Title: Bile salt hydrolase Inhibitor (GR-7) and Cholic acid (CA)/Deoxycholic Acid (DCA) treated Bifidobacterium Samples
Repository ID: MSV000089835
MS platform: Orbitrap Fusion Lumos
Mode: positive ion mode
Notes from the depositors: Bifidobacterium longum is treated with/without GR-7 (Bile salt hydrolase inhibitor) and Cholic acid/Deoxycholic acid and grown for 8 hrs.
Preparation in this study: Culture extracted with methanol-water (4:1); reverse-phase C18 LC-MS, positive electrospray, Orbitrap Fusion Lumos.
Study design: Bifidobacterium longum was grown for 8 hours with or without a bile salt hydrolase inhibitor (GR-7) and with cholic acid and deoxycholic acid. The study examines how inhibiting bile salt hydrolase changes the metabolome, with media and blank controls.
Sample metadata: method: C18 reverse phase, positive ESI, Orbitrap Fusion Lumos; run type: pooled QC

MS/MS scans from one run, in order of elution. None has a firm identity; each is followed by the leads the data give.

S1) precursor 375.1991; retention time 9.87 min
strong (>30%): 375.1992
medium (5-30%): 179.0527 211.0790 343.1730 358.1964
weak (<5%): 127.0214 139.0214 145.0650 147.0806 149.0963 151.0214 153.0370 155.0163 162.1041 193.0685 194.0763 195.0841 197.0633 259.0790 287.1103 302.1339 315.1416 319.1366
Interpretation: Reads as iron adduct ion (FeC18H38NOCl+).

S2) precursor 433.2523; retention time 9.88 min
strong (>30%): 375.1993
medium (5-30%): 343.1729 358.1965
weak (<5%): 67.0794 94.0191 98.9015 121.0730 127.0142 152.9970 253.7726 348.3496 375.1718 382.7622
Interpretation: Formula candidates: C24H37N2O3S+ (67% of fragment height).

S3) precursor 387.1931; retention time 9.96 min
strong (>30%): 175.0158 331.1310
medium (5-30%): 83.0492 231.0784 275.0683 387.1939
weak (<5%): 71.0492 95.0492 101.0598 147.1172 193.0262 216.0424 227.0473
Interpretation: Mass differences fit C4H8 to 331.1310. Formula candidates: C19H32O6P+ (91% of fragment height); C24H28NaO3+ (91% of fragment height). If right, neutral C19H31O6P, [M+H]+. Under C19H32O6P+: fragments: 331.1310 C15H24O6P+, 275.0683 C11H16O6P+, 231.0784 C10H16O4P+, 175.0158 C6H8O4P+, 83.0492 C5H7O+, 71.0492 C4H7O+.

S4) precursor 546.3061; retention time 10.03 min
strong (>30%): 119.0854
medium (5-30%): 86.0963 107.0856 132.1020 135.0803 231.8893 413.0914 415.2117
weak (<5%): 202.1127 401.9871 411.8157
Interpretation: Formula candidates: C30H44NO8+ (72% of fragment height); C25H49NNaO8S+ (72% of fragment height). Under C30H44NO8+: peaks explained: 415.2117 C24H31O6+, 135.0803 C9H11O+, 119.0854 C9H11+, 107.0856 C8H11+.

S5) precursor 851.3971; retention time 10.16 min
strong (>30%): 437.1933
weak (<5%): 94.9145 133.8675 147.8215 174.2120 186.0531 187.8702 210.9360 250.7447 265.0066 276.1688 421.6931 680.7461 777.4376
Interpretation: Best ion formula, uncertain: C48H60NaO12+.
Assigned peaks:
- 437.1933 C24H30NaO6+

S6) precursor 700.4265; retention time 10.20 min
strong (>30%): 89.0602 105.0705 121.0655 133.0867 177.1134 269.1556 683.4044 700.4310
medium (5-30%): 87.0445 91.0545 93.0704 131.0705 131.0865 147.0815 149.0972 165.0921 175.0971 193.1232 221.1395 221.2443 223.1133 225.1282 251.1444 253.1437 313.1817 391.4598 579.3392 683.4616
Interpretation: Fragments with one fitting formula: 131.0705 C6H11O3+, 91.0545 C7H7+.

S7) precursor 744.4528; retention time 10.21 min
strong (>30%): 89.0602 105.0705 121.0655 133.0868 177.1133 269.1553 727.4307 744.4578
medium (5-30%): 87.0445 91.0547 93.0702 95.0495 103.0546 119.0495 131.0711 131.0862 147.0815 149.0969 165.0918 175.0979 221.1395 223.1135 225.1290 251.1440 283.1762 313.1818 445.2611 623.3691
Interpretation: Fragments with one fitting formula: 103.0546 C8H7+, 95.0495 C6H7O+, 93.0702 C7H9+.

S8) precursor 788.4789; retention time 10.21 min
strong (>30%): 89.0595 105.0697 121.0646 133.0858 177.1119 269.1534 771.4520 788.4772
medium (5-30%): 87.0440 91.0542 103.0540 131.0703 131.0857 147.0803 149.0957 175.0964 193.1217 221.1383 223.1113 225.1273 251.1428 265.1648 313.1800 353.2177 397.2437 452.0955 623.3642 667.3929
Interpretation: Likely formula C40H66O14 ([M+NH4]+, ion C40H70NO14+).
Assigned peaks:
- 788.4772 C40H70NO14+ (precursor)
- 771.4520 C40H67O14+ (NH3 lost)
- 667.3929 C35H57NO11+•
- 623.3642 C30H55O13+ (C10H15NO lost)
- 397.2437 C18H37O9+
- 353.2177 C16H33O8+
- 313.1800 C20H25O3+
- 269.1534 C18H21O2+
- 265.1648 C12H25O6+
- 251.1428 C18H19O+
- 225.1273 C16H17O+
- 223.1113 C16H15O+
- 221.1383 C10H21O5+
- 193.1217 C12H17O2+
- 177.1119 C8H17O4+
- 175.0964 C8H15O4+
- 149.0957 C10H13O+
- 147.0803 C10H11O+
- 133.0858 C6H13O3+
- 131.0857 C10H11+
- 131.0703 C6H11O3+
- 121.0646 C8H9O+
- 105.0697 C8H9+
- 103.0540 C8H7+
- 91.0542 C7H7+
- 89.0595 C4H9O2+
- 87.0440 C4H7O2+

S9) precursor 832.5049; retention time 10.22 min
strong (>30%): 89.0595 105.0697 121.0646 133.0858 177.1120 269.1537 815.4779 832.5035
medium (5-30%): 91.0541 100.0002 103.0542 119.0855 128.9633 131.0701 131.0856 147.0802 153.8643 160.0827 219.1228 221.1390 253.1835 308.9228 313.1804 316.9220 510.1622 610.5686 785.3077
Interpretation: Likely formula C42H70O15 ([M+NH4]+, ion C42H74NO15+).
Assigned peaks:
- 832.5035 C42H74NO15+ (precursor)
- 815.4779 C42H71O15+ (NH3 lost)
- 313.1804 C20H25O3+
- 269.1537 C18H21O2+
- 221.1390 C10H21O5+
- 219.1228 C10H19O5+
- 177.1120 C8H17O4+
- 147.0802 C10H11O+
- 133.0858 C6H13O3+
- 131.0856 C10H11+
- 131.0701 C6H11O3+
- 121.0646 C8H9O+
- 119.0855 C9H11+
- 105.0697 C8H9+
- 103.0542 C8H7+
- 91.0541 C7H7+
- 89.0595 C4H9O2+

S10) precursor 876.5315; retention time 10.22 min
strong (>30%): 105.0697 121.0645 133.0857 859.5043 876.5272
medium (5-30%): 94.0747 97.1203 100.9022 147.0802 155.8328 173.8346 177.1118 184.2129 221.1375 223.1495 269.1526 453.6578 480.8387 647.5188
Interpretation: Best ion formula, uncertain: C44H78NO16+. This scan alone may not settle the call.
Assigned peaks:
- 876.5272 C44H78NO16+ (precursor)
- 859.5043 C44H75O16+ (NH3 lost)
- 269.1526 C18H21O2+
- 221.1375 C10H21O5+
- 177.1118 C8H17O4+
- 147.0802 C10H11O+
- 133.0857 C6H13O3+
- 121.0645 C8H9O+
- 105.0697 C8H9+

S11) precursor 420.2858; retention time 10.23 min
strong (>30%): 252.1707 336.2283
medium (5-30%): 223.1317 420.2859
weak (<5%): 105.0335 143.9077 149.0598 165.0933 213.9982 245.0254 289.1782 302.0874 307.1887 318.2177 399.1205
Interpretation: Likely formula C23H37N3O4 ([M+H]+, ion C23H38N3O4+).
Assigned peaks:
- 420.2859 C23H38N3O4+ (precursor)
- 336.2283 C18H30N3O3+ (C5H8O lost)
- 252.1707 C13H22N3O2+ (C10H16O2 lost)

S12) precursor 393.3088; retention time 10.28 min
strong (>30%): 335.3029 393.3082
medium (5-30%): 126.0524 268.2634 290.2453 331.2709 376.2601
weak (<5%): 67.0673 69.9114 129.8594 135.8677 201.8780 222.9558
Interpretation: Likely Myristamidopropyl betaine, CCCCCCCCCCCCCC(=O)NCCC[N+](C)(C)CC(=O)[O-] or a close isomer (C21H42N2O3, [M+Na]+). Class: Carboxylic acids and derivatives.
Candidates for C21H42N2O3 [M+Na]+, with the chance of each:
- Myristamidopropyl betaine, CCCCCCCCCCCCCC(=O)NCCC[N+](C)(C)CC(=O)[O-]: 71%
- not listed: 29%
Assigned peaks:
- 393.3082 C21H42N2NaO3+ (precursor)
- 335.3029 C19H40N2NaO+ (C2H2O2 lost)
- 331.2709 C19H36N2NaO+ (C2H6O2 lost)
- 290.2453 C17H33NNaO+ (C4H9NO2 lost)
- 268.2634 C17H34NO+ (C4H8NNaO2 lost)
- 126.0524 C4H9NNaO2+

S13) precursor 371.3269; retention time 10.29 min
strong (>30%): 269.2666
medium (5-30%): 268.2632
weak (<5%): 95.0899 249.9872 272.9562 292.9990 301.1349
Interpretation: Best ion formula, uncertain: C21H43N2O3+. Much of the strong signal is not assigned to this ion.

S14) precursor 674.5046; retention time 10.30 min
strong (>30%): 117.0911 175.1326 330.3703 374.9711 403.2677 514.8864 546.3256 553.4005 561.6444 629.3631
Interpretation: Ion formula C33H72NO12+; adduct and structure open. This scan alone may not settle the call.

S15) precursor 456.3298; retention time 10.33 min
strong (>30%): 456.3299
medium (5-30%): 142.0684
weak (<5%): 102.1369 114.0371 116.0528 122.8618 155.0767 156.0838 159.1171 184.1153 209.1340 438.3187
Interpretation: Formula candidates: C29H46NOS+ (78% of fragment height).

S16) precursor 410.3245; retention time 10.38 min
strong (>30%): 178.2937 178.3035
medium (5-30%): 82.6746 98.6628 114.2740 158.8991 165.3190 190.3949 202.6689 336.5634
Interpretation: Ion formula C22H45NNaO4+; adduct and structure open. Another ion of the same compound would help confirm this. Much of the strong signal is not assigned to this ion.

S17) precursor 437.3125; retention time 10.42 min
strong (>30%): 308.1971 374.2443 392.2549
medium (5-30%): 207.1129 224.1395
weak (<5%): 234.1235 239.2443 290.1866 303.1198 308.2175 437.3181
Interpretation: Best ion formula, uncertain: C23H41N4O4+.
Assigned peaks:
- 392.2549 C21H34N3O4+ (C2H7N lost)
- 374.2443 C21H32N3O3+ (C2H9NO lost)
- 308.1971 C16H26N3O3+ (C7H15NO lost)
- 224.1395 C11H18N3O2+
- 207.1129 C11H15N2O2+

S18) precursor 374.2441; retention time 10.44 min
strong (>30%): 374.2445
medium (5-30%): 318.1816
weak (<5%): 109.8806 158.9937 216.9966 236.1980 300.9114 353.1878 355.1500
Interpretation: Ion formula C21H32N3O3+; adduct and structure open. Another ion of the same compound would help confirm this.

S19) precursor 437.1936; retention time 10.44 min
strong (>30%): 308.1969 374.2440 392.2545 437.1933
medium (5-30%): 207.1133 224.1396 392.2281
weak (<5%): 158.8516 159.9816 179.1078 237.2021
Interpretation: Ion formula C24H30NaO6+; adduct and structure open. This scan alone may not settle the call.
